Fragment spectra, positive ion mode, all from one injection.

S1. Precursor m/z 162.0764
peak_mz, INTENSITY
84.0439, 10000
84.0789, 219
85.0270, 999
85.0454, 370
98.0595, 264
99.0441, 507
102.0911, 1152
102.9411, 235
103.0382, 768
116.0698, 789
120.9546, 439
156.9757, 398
[M+H]+ of C6H11NO4; best candidate, uncertain: Glutamic acid gamma methyl ester, COC(=O)CCC(N)C(=O)O. Class: Carboxylic acids and derivatives. Confidence 0.59. Eluted at 0.6 min.
Structure candidates for C6H11NO4 [M+H]+, most likely first: Glutamic acid gamma methyl ester, COC(=O)CCC(N)C(=O)O, p=0.59 | other, p=0.41
Fragment ions: 84.0439 = C4H6NO+ loss of C2H6O3 | 99.0441 = C5H7O2+ loss of CH5NO2 | 103.0382 = C4H7O3+ loss of C2H5NO | 116.0698 = C5H10NO2+ loss of CH2O2

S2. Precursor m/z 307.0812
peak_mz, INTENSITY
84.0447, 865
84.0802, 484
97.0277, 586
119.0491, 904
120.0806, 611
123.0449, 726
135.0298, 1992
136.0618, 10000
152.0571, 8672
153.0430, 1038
Fragments with one fitting formula: 120.0806 C8H10N+, 84.0447 C4H6NO+. Eluted at 2.0 min.

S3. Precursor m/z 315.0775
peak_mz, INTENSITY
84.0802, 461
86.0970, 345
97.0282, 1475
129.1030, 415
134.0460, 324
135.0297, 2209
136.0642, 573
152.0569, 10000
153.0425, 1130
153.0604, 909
Tentative formulas, best first: C11H15N4O5S+, score 0.26. Eluted at 2.1 min.

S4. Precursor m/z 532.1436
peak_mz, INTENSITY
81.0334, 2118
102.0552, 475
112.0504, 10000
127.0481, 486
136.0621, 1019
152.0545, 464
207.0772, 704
[M+H]+ of C19H26N5O11P; a weak lead is Cc1cn(C2CC(O)C(COP(=O)(O)OC3CC(n4ccc(N)nc4=O)OC3CO)O2)c(=O)[nH]c1=O or something close to it. Class: Pyrimidine nucleotides. Confidence 0.51. Eluted at 2.8 min.
Structure candidates for C19H26N5O11P [M+H]+, most likely first: Cc1cn(C2CC(O)C(COP(=O)(O)OC3CC(n4ccc(N)nc4=O)OC3CO)O2)c(=O)[nH]c1=O, p=0.32 | Cc1cn(C2CC(OP(=O)(O)OCC3OC(n4ccc(N)nc4=O)CC3O)C(CO)O2)c(=O)[nH]c1=O, p=0.30 | other, p=0.38
Fragment ions: 81.0334 = C5H5O+ | 102.0552 = C4H8NO2+ | 112.0504 = C4H6N3O+ | 152.0545 = C4H10NO5+

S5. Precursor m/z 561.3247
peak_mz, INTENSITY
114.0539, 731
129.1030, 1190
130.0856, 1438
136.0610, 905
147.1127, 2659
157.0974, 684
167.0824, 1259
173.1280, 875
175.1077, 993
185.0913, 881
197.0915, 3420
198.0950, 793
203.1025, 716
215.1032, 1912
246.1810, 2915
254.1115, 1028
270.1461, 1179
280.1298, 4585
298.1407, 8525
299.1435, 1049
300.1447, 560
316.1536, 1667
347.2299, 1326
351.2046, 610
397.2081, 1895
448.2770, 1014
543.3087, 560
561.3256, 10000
Fragments with one fitting formula: 129.1030 C6H13N2O+. Eluted at 3.0 min.

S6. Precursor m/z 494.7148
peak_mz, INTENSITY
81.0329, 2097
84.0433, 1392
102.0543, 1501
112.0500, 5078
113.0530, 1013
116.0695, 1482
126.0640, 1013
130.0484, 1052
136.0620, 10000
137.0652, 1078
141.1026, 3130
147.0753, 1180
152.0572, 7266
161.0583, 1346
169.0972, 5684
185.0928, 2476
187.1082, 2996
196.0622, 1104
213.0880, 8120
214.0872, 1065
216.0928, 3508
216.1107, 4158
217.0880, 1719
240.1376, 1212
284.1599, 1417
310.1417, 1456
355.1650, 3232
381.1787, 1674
Fragments with one fitting formula: 147.0753 C5H11N2O3+, 141.1026 C7H13N2O+, 116.0695 C5H10NO2+, 112.0500 C4H6N3O+, 102.0543 C4H8NO2+. Eluted at 3.1 min.

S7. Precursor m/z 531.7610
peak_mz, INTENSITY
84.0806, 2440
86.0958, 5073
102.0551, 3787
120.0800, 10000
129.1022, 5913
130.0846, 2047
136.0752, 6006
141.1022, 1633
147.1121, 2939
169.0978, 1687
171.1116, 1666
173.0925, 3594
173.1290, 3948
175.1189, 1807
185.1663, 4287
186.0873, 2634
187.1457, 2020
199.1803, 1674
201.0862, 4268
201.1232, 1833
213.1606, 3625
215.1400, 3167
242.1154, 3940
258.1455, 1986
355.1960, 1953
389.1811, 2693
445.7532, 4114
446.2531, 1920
Fragments with one fitting formula: 147.1121 C6H15N2O2+, 120.0800 C8H10N+, 102.0551 C4H8NO2+, 86.0958 C5H12N+, 84.0806 C5H10N+. Eluted at 3.7 min.

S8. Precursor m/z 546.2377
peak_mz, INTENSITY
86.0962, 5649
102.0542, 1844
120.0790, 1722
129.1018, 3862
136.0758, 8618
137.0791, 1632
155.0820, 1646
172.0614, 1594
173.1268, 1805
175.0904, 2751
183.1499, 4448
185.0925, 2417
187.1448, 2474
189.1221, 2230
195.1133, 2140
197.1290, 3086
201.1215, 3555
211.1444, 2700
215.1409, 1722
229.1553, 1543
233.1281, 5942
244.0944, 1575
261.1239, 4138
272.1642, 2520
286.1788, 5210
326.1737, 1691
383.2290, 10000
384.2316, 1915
Fragments with one fitting formula: 136.0758 C8H10NO+, 102.0542 C4H8NO2+, 86.0962 C5H12N+. Eluted at 3.8 min.

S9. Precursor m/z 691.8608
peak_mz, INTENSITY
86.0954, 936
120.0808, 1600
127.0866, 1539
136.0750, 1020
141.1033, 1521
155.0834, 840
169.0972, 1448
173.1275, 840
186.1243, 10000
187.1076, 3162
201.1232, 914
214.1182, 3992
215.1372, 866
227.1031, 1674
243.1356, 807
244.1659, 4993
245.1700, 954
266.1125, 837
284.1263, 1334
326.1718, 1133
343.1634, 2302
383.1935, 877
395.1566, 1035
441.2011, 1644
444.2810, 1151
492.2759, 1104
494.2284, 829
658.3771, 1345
Fragments with one fitting formula: 120.0808 C8H10N+, 86.0954 C5H12N+. Eluted at 4.0 min.

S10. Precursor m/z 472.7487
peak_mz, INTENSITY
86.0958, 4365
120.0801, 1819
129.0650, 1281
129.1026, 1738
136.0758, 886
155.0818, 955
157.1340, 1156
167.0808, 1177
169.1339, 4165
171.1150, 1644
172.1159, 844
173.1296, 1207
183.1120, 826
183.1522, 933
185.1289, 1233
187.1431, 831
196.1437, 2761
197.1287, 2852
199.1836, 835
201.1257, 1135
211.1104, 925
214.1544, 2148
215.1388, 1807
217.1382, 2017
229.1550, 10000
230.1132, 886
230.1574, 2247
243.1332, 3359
Fragments with one fitting formula: 169.1339 C9H17N2O+, 157.1340 C8H17N2O+, 136.0758 C8H10NO+, 129.1026 C6H13N2O+, 129.0650 C5H9N2O2+, 120.0801 C8H10N+, 86.0958 C5H12N+. Eluted at 4.0 min.

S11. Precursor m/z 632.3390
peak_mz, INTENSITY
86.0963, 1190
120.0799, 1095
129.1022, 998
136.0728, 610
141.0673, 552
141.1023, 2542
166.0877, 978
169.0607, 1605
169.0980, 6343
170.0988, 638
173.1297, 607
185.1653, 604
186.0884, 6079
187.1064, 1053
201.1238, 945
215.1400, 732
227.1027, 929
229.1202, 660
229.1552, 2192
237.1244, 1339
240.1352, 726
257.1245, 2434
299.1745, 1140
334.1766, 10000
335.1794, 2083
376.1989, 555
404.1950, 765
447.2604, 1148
Fragments with one fitting formula: 120.0799 C8H10N+, 86.0963 C5H12N+. Eluted at 4.2 min.

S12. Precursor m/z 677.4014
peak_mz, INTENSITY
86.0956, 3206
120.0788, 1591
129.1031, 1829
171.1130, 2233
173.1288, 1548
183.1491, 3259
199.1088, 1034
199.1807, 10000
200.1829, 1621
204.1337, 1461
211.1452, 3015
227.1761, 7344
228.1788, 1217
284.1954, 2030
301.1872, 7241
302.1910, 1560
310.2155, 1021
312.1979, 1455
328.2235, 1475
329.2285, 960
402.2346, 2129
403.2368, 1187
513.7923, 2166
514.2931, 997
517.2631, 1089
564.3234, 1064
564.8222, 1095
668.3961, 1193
Fragments with one fitting formula: 86.0956 C5H12N+. Eluted at 4.3 min.

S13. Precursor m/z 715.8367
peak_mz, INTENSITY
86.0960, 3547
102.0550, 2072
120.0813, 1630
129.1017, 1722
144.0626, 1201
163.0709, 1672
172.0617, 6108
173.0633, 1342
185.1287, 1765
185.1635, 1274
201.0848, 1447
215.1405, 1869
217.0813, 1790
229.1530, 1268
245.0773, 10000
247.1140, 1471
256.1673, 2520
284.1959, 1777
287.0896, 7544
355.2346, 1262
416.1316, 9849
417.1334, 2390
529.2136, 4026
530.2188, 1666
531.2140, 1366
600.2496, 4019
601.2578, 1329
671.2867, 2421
Fragments with one fitting formula: 120.0813 C8H10N+, 102.0550 C4H8NO2+, 86.0960 C5H12N+. Eluted at 4.5 min.

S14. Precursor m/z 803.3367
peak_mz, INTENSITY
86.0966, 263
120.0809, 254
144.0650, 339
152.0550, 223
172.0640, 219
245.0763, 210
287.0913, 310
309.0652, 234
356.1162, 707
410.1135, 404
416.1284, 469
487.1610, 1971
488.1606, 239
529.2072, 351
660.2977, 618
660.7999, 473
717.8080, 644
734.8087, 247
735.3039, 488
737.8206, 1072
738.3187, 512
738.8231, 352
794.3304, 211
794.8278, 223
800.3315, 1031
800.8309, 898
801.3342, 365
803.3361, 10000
Fragments with one fitting formula: 144.0650 C6H10NO3+, 120.0809 C8H10N+, 86.0966 C5H12N+. Eluted at 4.7 min.

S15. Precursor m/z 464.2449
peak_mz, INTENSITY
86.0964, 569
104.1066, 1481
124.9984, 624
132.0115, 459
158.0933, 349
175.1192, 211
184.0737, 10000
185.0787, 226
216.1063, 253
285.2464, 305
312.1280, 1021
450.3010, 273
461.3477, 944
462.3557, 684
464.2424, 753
Fragments with one fitting formula: 104.1066 C5H14NO+, 86.0964 C5H12N+. Eluted at 5.9 min.

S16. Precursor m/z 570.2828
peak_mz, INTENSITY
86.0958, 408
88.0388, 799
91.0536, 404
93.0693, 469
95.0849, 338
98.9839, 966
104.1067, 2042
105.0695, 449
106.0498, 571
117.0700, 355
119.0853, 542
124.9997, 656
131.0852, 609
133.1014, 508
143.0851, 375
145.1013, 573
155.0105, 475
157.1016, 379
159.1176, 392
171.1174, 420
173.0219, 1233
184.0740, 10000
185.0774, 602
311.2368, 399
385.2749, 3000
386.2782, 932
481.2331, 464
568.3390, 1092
Likely the lipid LPS 22:6 (C28H44NO9P, [M+H]+). Confidence 0.81. Eluted at 6.4 min.
Fragment ions: 86.0958 = C5H12N+ | 88.0388 = C3H6NO2+ | 91.0536 = C7H7+ | 93.0693 = C7H9+ | 98.9839 = H4O4P+ | 104.1067 = C5H14NO+ | 105.0695 = C8H9+ | 106.0498 = C3H8NO3+ | 119.0853 = C9H11+ | 124.9997 = C2H6O4P+ | 131.0852 = C10H11+ | 133.1014 = C10H13+ | 145.1013 = C11H13+ | 155.0105 = C3H8O5P+ | 171.1174 = C13H15+ | 184.0740 = C5H15NO4P+ | 385.2749 = C25H37O3+ loss of C3H8NO6P | 481.2331 = C25H38O7P+ loss of C3H7NO2

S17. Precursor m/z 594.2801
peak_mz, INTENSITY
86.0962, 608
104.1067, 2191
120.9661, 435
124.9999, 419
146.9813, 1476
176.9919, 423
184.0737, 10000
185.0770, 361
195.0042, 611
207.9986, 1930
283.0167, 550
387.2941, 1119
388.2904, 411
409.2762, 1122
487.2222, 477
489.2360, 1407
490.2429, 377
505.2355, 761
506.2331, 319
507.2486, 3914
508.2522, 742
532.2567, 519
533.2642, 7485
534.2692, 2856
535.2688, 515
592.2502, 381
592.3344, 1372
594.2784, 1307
Tentative composition C28H46NNaO9P+. Class: Glycerophospholipids. This ion alone may not settle the call. Confidence 0.87. Eluted at 6.6 min.
Fragment ions: 86.0962 = C5H12N+ | 104.1067 = C5H14NO+ | 146.9813 = C2H5NaO4P+ | 176.9919 = C3H7NaO5P+ | 207.9986 = C3H8NNaO6P+ | 505.2355 = C27H38O7P+ loss of CH8NNaO2 | 533.2642 = C27H43NaO7P+ loss of CH3NO2 | 594.2784 = precursor

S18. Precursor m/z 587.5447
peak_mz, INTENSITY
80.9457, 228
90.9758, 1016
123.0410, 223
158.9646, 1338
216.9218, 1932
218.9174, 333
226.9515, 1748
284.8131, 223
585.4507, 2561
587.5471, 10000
Reads as inorganic or metal-containing ion. Confidence 0.80. Eluted at 11.1 min.

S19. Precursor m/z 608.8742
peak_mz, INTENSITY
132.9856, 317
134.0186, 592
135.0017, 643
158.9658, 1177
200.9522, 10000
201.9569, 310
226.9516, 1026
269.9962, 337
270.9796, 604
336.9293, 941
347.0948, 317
Reads as inorganic or metal-containing ion. Confidence 0.80. Eluted at 12.0 min.

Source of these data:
Organism or sample type: Kyphosus hawaiiensis
Acquired on: maXis
Preparation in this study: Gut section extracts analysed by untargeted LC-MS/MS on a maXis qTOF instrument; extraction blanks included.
Treatment: Sargassum diet
Setting: farmed
Material: pyloric caeca
Data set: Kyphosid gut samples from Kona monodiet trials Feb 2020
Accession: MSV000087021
